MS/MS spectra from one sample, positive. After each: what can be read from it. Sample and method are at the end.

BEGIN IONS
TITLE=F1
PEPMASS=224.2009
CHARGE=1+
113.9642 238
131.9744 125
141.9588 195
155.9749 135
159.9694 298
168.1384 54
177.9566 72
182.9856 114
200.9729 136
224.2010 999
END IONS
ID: The ion is C14H26NO+. Much of the strong signal is not assigned to this ion. Observed at 10.1 min.

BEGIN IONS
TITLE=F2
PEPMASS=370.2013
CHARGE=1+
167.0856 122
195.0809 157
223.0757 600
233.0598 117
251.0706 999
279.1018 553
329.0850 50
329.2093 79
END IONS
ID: Ion formula probably C22H28NO4+. Much of the strong signal is not assigned to this ion. Observed at 10.2 min.

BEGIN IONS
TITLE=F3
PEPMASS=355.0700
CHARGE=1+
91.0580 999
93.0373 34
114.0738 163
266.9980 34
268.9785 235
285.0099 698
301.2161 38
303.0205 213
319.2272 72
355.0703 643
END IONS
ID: Likely siloxane background ion. A better scan would help confirm this. Observed at 9.7 min.

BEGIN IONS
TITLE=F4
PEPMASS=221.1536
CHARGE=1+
119.0858 184 C9H11+
137.0599 557 C8H9O2+
137.0963 222 C9H13O+
147.0807 164 C10H11O+
151.0757 205 C9H11O2+
165.0550 268
165.0913 999 C10H13O2+
193.1227 195 C12H17O2+
206.1090 183
221.1543 251 precursor
END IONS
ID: Tentatively 2,6-Di-tert-butyl-1,4-benzoquinone, CC(C)(C)C1=CC(=O)C=C(C(C)(C)C)C1=O (C14H20O2, [M+H]+). Observed at 10.2 min.
Candidates for C14H20O2 [M+H]+, with the chance of each: 2,6-Di-tert-butyl-1,4-benzoquinone, CC(C)(C)C1=CC(=O)C=C(C(C)(C)C)C1=O (61%) | CC(C)(C)C1=CC(=O)C(C(C)(C)C)=CC1=O (7%) | 2,2,5,7,8-Pentamethyl-6-chromanol, Cc1c(C)c2c(c(C)c1O)CCC(C)(C)O2 (6%) | 2,6-di(butan-2-yl)cyclohexa-2,5-diene-1,4-dione, CCC(C)C1=CC(=O)C=C(C(C)CC)C1=O (4%) | none of these (22%)

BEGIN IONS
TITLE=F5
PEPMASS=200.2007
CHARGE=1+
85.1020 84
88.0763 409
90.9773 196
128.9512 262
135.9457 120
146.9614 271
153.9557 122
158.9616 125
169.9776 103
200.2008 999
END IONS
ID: Ion formula probably C12H26NO+. Observed at 9.6 min.

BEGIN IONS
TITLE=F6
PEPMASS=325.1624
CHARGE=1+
81.0706 264 C6H9+
95.0861 51 C7H11+
107.0862 29 C8H11+
123.1171 470 C9H15+
183.1386 29 C11H19O2+
263.1976 50
265.1414 266 C13H22NaO4+
265.1789 41
293.1736 76
325.1613 999 precursor
END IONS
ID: Likely formula C15H26O6 ([M+Na]+, ion C15H26NaO6+). Observed at 9.5 min.

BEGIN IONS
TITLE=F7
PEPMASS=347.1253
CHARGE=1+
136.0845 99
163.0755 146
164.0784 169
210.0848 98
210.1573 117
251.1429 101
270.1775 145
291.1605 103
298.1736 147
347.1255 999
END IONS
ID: The ion is C20H20NaO4+. Another ion of the same compound would help confirm this. Observed at 10.3 min.

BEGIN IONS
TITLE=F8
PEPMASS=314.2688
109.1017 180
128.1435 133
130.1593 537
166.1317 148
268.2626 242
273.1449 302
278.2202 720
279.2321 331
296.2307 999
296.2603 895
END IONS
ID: The ion is C18H36NO3+. Observed at 10.1 min.

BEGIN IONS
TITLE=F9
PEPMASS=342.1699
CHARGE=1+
167.0857 193 C13H11+
179.0857 371 C14H11+
195.0806 216 C14H11O+
205.0648 190
207.1170 131 C16H15+
223.0755 741 C15H11O2+
233.0599 999
251.0703 682
251.1067 549 C17H15O2+
279.1017 411 C18H15O3+
END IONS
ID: Likely formula C20H20O4 ([M+NH4]+, ion C20H24NO4+). Observed at 10.3 min.
Candidates for C20H20O4 [M+NH4]+, with the chance of each: diethyl (E)-2,3-diphenylbut-2-enedioate, CCOC(=O)C(=C(C(=O)OCC)c1ccccc1)c1ccccc1 (50%) | diethyl 9,10-dihydrophenanthrene-4,5-dicarboxylate, CCOC(=O)c1cccc2c1-c1c(cccc1C(=O)OCC)CC2 (3%) | none of these (47%)

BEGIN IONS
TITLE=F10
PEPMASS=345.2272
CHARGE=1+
81.0706 102 C6H9+
87.0447 165 C4H7O2+
101.0602 855 C5H9O2+
107.0862 82 C8H11+
115.0394 233 C5H7O3+
121.1015 93 C9H13+
129.0549 999 C6H9O3+
163.1482 325 C12H19+
181.1588 272 C12H21O+
213.1853 134 C13H25O2+
END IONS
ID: Likely formula C18H32O6 ([M+H]+, ion C18H33O6+). Observed at 10.1 min.

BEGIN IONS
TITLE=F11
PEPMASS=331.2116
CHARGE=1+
81.0706 297 C6H9+
95.0862 325 C7H11+
101.0603 498 C5H9O2+
111.0445 666 C6H7O2+
129.0550 488 C6H9O3+
135.1170 479 C10H15+
147.0654 332 C6H11O4+
153.1276 702 C10H17O+
296.2306 811
313.2201 999
END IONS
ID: Likely formula C17H30O6 ([M+H]+, ion C17H31O6+). Observed at 9.8 min.

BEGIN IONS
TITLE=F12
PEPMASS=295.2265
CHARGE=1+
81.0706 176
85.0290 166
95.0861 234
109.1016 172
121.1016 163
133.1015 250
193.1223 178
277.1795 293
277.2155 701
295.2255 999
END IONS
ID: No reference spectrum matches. No formula scored well. Low-mass fragments fit 133.1015 C10H13+, 121.1016 C9H13+, 109.1016 C8H13+, 95.0861 C7H11+, 85.0290 C4H5O2+, 81.0706 C6H9+. Observed at 10.0 min.

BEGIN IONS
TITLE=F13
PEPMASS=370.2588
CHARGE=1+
153.0550 40 C8H9O3+
181.0497 40 C9H9O4+
209.1174 717 C12H17O3+
237.1123 999
269.1384 444 C14H21O5+
293.1750 262 C17H25O4+
325.2012 496 C18H29O5+
END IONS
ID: Ion formula probably C20H36NO5+. Observed at 10.1 min.

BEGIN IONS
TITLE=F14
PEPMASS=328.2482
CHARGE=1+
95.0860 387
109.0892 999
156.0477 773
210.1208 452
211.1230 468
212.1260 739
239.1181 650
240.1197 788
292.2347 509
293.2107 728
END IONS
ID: The ion is C18H34NO4+. A better scan would help confirm this. Observed at 10.1 min.

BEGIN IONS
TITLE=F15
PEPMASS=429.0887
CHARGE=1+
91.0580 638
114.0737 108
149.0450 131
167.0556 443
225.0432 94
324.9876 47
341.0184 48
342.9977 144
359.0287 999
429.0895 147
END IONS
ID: Likely siloxane background ion. Observed at 10.2 min.

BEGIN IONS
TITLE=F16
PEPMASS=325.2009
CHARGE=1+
111.0443 53 C6H7O2+
115.0392 30
153.0546 88 C8H9O3+
181.0494 54 C9H9O4+
191.1066 55 C12H15O2+
209.1171 999 C12H17O3+
237.1119 885 C13H17O4+
269.1381 192 C14H21O5+
293.1744 76 C17H25O4+
325.2009 45 precursor
END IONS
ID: Likely formula C18H28O5 ([M+H]+, ion C18H29O5+). Observed at 10.1 min.

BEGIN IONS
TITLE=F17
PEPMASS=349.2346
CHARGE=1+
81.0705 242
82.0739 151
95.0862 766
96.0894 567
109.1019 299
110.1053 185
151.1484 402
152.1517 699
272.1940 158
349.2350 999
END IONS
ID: The ion is C19H34NaO4+. Another ion of the same compound would help confirm this. Observed at 10.2 min.

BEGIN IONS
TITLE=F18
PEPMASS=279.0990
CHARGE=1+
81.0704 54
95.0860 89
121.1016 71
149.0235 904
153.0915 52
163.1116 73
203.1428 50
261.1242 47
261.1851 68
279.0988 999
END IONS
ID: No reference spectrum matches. Candidate ion formulas, none certain: C11H20O6P+ 0.40. Low-mass fragments fit 121.1016 C9H13+, 95.0860 C7H11+, 81.0704 C6H9+. Observed at 9.8 min.

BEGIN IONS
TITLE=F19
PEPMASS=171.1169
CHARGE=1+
83.0864 144 C6H11+
89.0716 999
91.0548 197 C7H7+
93.0705 102 C7H9+
128.0624 54
129.0702 214 C10H9+
142.0778 44
143.0857 473 C11H11+
156.0935 78
171.1171 699 precursor
END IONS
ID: Ion formula probably C13H15+. Observed at 10.2 min.

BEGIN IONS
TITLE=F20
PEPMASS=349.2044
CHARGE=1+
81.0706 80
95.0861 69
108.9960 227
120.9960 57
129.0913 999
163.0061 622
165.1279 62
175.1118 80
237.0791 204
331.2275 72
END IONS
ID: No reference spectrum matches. Candidate ion formulas, none certain: C17H33O5S+ 0.18. Low-mass fragments fit 165.1279 C11H17O+, 129.0913 C7H13O2+, 95.0861 C7H11+, 81.0706 C6H9+. Observed at 10.3 min.

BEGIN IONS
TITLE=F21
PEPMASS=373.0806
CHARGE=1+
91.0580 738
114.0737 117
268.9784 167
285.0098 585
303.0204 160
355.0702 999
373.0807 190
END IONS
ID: Likely siloxane background ion. Observed at 9.6 min.

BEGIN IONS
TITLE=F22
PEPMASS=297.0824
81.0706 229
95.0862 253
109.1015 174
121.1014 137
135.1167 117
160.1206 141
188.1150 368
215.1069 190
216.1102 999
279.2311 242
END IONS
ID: Likely metal adduct ion. A better scan would help confirm this. Observed at 10.0 min.

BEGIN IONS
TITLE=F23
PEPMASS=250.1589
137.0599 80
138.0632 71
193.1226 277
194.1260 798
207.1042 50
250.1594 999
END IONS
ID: Ion formula probably C18H20N+. A better scan would help confirm this. Observed at 10.3 min.

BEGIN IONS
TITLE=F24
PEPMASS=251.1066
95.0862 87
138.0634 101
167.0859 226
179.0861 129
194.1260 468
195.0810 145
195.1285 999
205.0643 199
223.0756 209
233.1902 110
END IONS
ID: The ion is C17H15O2+. A better scan would help confirm this. Observed at 10.3 min.

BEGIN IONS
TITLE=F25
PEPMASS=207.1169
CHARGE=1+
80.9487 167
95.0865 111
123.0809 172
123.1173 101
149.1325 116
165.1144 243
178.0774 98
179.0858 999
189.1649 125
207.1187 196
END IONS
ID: Ion formula probably C16H15+. Observed at 10.3 min.

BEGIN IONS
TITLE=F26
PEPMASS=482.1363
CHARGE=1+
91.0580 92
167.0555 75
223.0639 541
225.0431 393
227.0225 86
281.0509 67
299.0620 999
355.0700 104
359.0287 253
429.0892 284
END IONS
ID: Likely siloxane background ion. Observed at 10.3 min.

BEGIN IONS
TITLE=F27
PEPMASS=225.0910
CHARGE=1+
95.0863 58
105.0340 343 C7H5O+
109.1021 40
149.1328 60
165.0700 314 C13H9+
169.1060 35
189.1641 56
197.0963 999 C14H13O+
207.1177 90
225.0911 274 precursor
END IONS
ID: Tentatively methyl 2-hydroxy-2,2-diphenylacetate, COC(=O)C(O)(c1ccccc1)c1ccccc1 (C15H14O3, [M+H-H2O]+). Observed at 9.8 min.
Candidates for C15H14O3 [M+H-H2O]+, with the chance of each: methyl 2-hydroxy-2,2-diphenylacetate, COC(=O)C(O)(c1ccccc1)c1ccccc1 (65%) | none of these (35%)

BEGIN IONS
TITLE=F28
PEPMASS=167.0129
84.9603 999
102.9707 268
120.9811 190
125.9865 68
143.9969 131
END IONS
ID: Likely inorganic or metal-containing ion. Observed at 9.8 min.

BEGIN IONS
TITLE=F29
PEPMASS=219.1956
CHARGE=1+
83.0862 177 C6H11+
89.0603 999
101.0965 284 C6H13O+
107.0708 196 C4H11O3+
145.1011 103
145.1230 87 C8H17O2+
161.1327 105
173.1328 105
201.1282 147
201.1644 140
END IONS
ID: [M+H]+ of C12H26O3; a weak lead is 1-[2-(2-butoxyethoxy)ethoxy]butane, CCCCOCCOCCOCCCC or something close to it. Observed at 9.9 min.

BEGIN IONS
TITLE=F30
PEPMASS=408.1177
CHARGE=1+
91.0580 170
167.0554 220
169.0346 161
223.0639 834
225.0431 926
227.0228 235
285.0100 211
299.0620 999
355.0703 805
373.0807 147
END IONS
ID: Likely siloxane background ion. Observed at 9.7 min.

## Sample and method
Source given for the study: environmental samples
Instrument: Q Exactive
Sample: material: seawater dissolved organic matter; method: acidic mobile phase; setting: surface seawater, pier
Data set: 2D-DOM I
Tags: DOM, Metabolomics, Non-targted Metabolomics
